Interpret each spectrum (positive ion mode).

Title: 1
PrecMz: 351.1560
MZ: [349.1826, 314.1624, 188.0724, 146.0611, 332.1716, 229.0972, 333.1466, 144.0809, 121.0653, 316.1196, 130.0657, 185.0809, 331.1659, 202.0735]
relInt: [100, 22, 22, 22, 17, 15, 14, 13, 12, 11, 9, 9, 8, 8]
Ion formula probably C17H23N2O6+. Much of the strong signal is not assigned to this ion. RT 2.7 min.

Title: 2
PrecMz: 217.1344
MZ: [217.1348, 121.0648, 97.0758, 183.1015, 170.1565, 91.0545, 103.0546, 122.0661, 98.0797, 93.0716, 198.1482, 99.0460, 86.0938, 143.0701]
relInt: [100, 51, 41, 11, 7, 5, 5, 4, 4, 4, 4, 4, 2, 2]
Ion C13H17N2O+, likely [M+H]+ of C13H16N2O; structure open. A better scan would help confirm this. RT 2.7 min.
Fragment ions: m/z 217.1348 C13H17N2O+ precursor | m/z 121.0648 C8H9O+ (loss of C5H8N2) | m/z 103.0546 C8H7+ | m/z 97.0758 C5H9N2+ | m/z 91.0545 C7H7+

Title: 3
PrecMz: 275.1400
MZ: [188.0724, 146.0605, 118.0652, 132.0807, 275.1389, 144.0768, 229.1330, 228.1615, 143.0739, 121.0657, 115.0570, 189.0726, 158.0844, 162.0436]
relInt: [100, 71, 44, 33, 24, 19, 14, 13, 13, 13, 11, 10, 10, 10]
Ion formula probably C15H19N2O3+. The call may need more than this one scan. RT 2.7 min.
Ranked candidates for C15H18N2O3 [M+H]+: Gallaecimonamide C, COC12CCCN1C(=O)C(Cc1ccccc1)NC2=O: 0.28 | other: 0.72
Fragment ions: m/z 275.1389 C15H19N2O3+ precursor | m/z 229.1330 C14H17N2O+ (loss of CH2O2) | m/z 146.0605 C9H8NO+ | m/z 143.0739 C10H9N+• | m/z 132.0807 C9H10N+ | m/z 121.0657 C8H9O+ | m/z 118.0652 C8H8N+

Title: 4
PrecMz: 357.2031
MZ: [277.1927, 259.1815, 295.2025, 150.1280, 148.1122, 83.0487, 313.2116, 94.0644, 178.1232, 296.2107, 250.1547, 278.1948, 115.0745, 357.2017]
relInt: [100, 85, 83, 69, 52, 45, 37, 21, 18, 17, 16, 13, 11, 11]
Ion formula probably C17H29N2O6+. RT 2.8 min.
Fragment ions: m/z 357.2017 C17H29N2O6+ precursor | m/z 313.2116 C16H29N2O4+ (loss of CO2) | m/z 296.2107 C16H28N2O3+• | m/z 295.2025 C16H27N2O3+ (loss of CH2O3) | m/z 259.1815 C16H23N2O+ (loss of CH6O5) | m/z 178.1232 C11H16NO+ | m/z 150.1280 C10H16N+ | m/z 148.1122 C10H14N+ | m/z 94.0644 C6H8N+ | m/z 83.0487 C5H7O+

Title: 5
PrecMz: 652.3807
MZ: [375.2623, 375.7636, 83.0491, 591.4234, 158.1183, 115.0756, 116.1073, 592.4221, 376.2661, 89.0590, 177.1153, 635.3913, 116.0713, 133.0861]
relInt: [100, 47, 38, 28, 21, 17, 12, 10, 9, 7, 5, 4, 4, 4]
Small ions: 158.1183 C8H16NO2+, 116.1073 C6H14NO+, 115.0756 C6H11O2+, 83.0491 C5H7O+. RT 2.9 min.

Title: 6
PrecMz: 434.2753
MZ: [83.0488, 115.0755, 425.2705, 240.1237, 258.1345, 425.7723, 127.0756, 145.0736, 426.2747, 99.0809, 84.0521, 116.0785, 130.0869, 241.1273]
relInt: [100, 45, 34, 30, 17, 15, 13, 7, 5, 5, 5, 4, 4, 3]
Small ions: 127.0756 C7H11O2+, 115.0755 C6H11O2+. RT 2.9 min.

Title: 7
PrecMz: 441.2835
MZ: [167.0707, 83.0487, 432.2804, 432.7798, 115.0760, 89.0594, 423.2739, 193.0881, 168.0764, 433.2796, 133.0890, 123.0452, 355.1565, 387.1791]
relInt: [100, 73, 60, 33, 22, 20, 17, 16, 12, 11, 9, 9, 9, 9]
Small ions: 167.0707 C9H11O3+, 115.0760 C6H11O2+, 89.0594 C4H9O2+. RT 3.0 min.

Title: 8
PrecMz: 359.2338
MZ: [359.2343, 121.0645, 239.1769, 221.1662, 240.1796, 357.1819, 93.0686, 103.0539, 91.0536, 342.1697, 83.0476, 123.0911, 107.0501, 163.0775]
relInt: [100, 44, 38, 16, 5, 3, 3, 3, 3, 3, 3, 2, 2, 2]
Ion C21H31N2O3+, likely [M+H]+ of C21H30N2O3; structure open. RT 3.0 min.

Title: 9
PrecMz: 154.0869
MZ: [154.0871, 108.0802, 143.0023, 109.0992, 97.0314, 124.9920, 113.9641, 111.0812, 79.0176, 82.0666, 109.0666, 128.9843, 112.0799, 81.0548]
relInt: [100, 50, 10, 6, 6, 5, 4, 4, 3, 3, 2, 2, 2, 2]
Ion C8H12NO2+, likely [M+H]+ of C8H11NO2; structure open. RT 3.0 min.
Fragment ions: m/z 154.0871 C8H12NO2+ precursor | m/z 111.0812 C7H11O+ (loss of HNCO) | m/z 108.0802 C7H10N+ (loss of CH2O2) | m/z 79.0176 C5H3O+ (loss of C3H9NO)

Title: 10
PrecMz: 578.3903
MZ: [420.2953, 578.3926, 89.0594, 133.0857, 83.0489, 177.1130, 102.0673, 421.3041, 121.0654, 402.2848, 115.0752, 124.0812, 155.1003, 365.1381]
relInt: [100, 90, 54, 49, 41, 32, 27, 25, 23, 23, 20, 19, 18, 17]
Small ions: 121.0654 C8H9O+, 115.0752 C6H11O2+, 89.0594 C4H9O2+, 83.0489 C5H7O+. RT 3.2 min.

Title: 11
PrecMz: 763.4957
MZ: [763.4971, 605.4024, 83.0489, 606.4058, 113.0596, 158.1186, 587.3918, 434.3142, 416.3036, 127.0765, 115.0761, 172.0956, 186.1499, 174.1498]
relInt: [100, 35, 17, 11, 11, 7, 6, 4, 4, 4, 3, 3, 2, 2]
Small ions: 115.0761 C6H11O2+, 113.0596 C6H9O2+, 83.0489 C5H7O+. RT 3.2 min.

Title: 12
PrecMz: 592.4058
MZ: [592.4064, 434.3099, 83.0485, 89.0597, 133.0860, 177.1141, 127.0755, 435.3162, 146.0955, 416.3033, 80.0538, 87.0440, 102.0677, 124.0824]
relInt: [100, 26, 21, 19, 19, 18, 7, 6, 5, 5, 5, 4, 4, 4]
Ion formula probably C30H58NO10+. The call may need more than this one scan. RT 3.2 min.
Fragment ions: m/z 592.4064 C30H58NO10+ precursor | m/z 133.0860 C6H13O3+ | m/z 127.0755 C7H11O2+ | m/z 89.0597 C4H9O2+ | m/z 87.0440 C4H7O2+ | m/z 83.0485 C5H7O+

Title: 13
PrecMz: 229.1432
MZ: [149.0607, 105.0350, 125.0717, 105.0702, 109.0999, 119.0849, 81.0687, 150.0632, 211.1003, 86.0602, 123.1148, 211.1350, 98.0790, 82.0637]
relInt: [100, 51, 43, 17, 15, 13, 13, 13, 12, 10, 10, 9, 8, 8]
Unknown. RT 3.3 min.

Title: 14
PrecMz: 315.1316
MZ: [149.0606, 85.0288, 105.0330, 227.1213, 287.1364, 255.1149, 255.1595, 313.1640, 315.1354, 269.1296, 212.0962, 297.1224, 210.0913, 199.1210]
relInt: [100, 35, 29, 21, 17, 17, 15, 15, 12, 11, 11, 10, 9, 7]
Losses from the precursor: CO to 287.1364. Small ions: 85.0288 C4H5O2+. RT 3.4 min.

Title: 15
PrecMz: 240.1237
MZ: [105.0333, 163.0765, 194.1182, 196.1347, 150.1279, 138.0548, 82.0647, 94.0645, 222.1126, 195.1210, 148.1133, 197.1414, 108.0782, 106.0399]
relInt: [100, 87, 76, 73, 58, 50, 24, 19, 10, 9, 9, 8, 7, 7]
Ion C12H18NO4+, likely [M+H]+ of C12H17NO4; structure open. RT 3.4 min.
Fragment ions: m/z 222.1126 C12H16NO3+ (loss of H2O) | m/z 194.1182 C11H16NO2+ (loss of CH2O2) | m/z 163.0765 C10H11O2+ (loss of C2H7NO2) | m/z 150.1279 C10H16N+ (loss of C2H2O4) | m/z 148.1133 C10H14N+ (loss of C2H4O4) | m/z 138.0548 C7H8NO2+ | m/z 105.0333 C7H5O+ | m/z 94.0645 C6H8N+ | m/z 82.0647 C5H8N+

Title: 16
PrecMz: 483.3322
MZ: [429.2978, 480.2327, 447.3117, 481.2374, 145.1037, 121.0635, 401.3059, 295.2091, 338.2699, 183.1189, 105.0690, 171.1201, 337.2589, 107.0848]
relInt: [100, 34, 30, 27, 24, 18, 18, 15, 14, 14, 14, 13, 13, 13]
Ion formula probably C27H47O7+. A better scan would help confirm this. RT 3.7 min.

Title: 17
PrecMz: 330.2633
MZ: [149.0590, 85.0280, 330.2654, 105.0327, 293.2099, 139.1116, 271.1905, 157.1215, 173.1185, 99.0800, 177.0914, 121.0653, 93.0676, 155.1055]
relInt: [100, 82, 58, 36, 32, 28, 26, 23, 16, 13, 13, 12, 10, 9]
Ion formula probably C18H36NO4+. A better scan would help confirm this. RT 3.8 min.
Fragment ions: m/z 330.2654 C18H36NO4+ precursor | m/z 271.1905 C15H27O4+ (loss of C3H9N) | m/z 177.0914 C11H13O2+ | m/z 173.1185 C9H17O3+ | m/z 149.0590 C9H9O2+ | m/z 139.1116 C9H15O+ | m/z 121.0653 C8H9O+ | m/z 105.0327 C7H5O+ | m/z 99.0800 C6H11O+ | m/z 85.0280 C4H5O2+

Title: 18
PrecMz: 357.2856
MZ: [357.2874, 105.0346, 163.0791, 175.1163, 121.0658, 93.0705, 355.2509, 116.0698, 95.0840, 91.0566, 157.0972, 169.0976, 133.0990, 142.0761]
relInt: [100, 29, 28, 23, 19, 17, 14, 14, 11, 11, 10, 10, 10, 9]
Small ions: 169.0976 C8H13N2O2+, 157.0972 C7H13N2O2+, 93.0705 C7H9+. RT 3.8 min.

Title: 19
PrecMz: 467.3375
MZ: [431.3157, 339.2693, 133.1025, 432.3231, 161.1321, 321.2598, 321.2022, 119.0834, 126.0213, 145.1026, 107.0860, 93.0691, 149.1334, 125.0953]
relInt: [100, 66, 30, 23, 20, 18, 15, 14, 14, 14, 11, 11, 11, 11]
Ion C27H47O6+, likely [M+H]+ of C27H46O6; structure open. Likely class: Steroids and steroid derivatives. RT 4.3 min.
Ranked candidates for C27H46O6 [M+H]+: CC(CCC(=O)OCC(O)CO)C1CCC2C3C(O)CC4CC(O)CCC4(C)C3CCC12C (in silico): 0.11 | CC(CCC(=O)OCC(O)CO)C1CCC2C3CC(O)C4CC(O)CCC4(C)C3CCC12C (in silico): 0.04 | other: 0.85
Fragment ions: m/z 432.3231 C27H44O4+• | m/z 431.3157 C27H43O4+ (loss of 2 H2O) | m/z 339.2693 C24H35O+ | m/z 161.1321 C12H17+ | m/z 149.1334 C11H17+ | m/z 125.0953 C8H13O+ | m/z 107.0860 C8H11+ | m/z 93.0691 C7H9+

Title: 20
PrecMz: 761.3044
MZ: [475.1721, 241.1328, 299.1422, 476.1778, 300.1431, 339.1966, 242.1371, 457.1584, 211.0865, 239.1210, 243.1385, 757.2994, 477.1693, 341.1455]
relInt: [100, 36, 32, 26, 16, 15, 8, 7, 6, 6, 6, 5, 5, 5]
Ion formula probably C39H45N4O12+. RT 4.3 min.
Ranked candidates for C39H44N4O12 [M+H]+: Bilirubin glucuronide, C=CC1=C(C)C(=Cc2[nH]c(Cc3[nH]c(C=C4NC(=O)C(C)=C4C=C)c(C)c3CCC(=O)O)c(CCC(=O)OC3OC(C(=O)O)C(O)C(O)C3O)c2C)NC1=O: 0.16 | C=CC1=C(C)C(=Cc2[nH]c(Cc3c(CCC(=O)O)c(C)c(C=C4NC(=O)C(C)=C4C=C)n3C3OC(C(=O)O)C(O)C(O)C3O)c(CCC(=O)O)c2C)NC1=O (in silico): 0.06 | mono(glucosyluronic acid)bilirubin, C=CC1=C(C)C(=Cc2[nH]c(Cc3[nH]c(C=C4NC(=O)C(C)=C4C=C)c(C)c3CCC(=O)OC3OC(C(=O)O)C(O)C(O)C3O)c(CCC(=O)O)c2C)NC1=O: 0.05 | C=CC1=C(C)C(=Cc2[nH]c(Cc3[nH]c(C=C4NC(=O)C(C)=C4C=C)c(C)c3CCC(=O)O)c(CCC(=O)OC3C(O)C(O)OC(C(=O)O)C3O)c2C)NC1=O: 0.03 | other: 0.70
Fragment ions: m/z 475.1721 C23H27N2O9+ | m/z 339.1966 C22H27O3+ | m/z 299.1422 C20H17N3+• | m/z 211.0865 C13H11N2O+

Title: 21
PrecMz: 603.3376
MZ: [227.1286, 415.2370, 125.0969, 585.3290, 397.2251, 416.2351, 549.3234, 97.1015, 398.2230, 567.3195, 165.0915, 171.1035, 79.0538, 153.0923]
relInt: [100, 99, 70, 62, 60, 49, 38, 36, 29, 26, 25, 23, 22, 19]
Ion formula probably C30H51O12+. Another ion of the same compound would help confirm this. RT 4.5 min.

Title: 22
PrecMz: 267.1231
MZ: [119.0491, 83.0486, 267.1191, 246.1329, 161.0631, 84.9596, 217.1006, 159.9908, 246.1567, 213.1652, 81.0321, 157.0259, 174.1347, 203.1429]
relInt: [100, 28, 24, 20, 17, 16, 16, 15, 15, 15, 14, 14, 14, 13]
Ion formula probably C14H19O5+. Much of the strong signal is not assigned to this ion. RT 4.5 min.

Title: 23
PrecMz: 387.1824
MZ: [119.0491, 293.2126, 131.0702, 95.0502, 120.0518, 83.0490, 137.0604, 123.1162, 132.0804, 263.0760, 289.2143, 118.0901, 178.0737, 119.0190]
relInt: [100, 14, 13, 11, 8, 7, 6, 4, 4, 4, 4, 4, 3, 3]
Ion formula probably C22H27O6+. A better scan would help confirm this. RT 4.5 min.
Fragment ions: m/z 137.0604 C8H9O2+ | m/z 131.0702 C6H11O3+ | m/z 123.1162 C9H15+ | m/z 119.0491 C8H7O+ | m/z 95.0502 C6H7O+ | m/z 83.0490 C5H7O+

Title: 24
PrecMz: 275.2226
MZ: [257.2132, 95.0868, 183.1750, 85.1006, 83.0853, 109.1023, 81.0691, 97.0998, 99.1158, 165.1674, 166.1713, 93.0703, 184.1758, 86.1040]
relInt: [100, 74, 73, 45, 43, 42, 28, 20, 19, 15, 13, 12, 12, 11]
Ion formula C15H31O4+; adduct and structure open. A better scan would help confirm this. RT 5.0 min.

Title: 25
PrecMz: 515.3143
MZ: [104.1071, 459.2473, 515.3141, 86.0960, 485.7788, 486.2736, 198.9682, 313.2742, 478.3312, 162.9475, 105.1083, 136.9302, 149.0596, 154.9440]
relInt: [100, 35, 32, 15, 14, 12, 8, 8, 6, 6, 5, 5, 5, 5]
Small ions: 104.1071 C5H14NO+, 86.0960 C5H12N+. RT 5.2 min.

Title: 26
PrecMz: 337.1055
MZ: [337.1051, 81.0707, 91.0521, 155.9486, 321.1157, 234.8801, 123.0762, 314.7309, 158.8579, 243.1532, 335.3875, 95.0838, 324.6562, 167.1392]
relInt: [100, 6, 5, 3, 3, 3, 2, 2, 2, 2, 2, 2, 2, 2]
Ion formula probably C18H18NaO5+. RT 6.3 min.

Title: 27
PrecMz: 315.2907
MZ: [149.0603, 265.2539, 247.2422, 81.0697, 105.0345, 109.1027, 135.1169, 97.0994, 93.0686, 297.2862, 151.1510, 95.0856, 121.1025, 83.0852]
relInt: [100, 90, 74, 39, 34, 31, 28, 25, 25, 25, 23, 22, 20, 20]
Ion formula C19H39O3+; adduct and structure open. Another ion of the same compound would help confirm this. RT 6.9 min.

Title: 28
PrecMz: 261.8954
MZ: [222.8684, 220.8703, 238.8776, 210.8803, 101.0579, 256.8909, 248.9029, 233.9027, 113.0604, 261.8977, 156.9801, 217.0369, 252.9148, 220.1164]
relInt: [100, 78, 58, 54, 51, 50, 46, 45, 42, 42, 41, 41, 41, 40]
Likely inorganic or metal-containing ion. RT 8.2 min.

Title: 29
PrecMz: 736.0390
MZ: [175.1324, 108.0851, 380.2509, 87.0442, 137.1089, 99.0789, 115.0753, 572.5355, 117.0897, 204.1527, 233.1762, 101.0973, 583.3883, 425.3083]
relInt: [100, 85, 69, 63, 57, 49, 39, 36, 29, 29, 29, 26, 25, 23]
Small ions: 115.0753 C6H11O2+, 87.0442 C4H7O2+. RT 8.3 min.

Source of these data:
Organism: Homo sapiens
Acquired on: maXis
Preparation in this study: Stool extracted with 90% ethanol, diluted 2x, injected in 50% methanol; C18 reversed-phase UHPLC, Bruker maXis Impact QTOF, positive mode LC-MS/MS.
Sample: treatment: antibiotic use: <1 week; material: stool; clinical group: rotavirus vaccine non-responder; cesarean delivery: No; extract: 90% ethanol
Dataset: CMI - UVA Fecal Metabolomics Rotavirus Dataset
